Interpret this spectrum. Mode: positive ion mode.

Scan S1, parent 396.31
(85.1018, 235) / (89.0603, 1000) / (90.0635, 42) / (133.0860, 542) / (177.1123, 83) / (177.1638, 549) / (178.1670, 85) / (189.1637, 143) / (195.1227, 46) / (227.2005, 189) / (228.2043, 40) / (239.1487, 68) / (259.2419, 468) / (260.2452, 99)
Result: Low-mass fragments fit 89.0603 C4H9O2+, 85.1018 C6H13+. Observed at 1689 s.

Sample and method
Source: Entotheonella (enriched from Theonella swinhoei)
MS platform: Q Exactive
Preparation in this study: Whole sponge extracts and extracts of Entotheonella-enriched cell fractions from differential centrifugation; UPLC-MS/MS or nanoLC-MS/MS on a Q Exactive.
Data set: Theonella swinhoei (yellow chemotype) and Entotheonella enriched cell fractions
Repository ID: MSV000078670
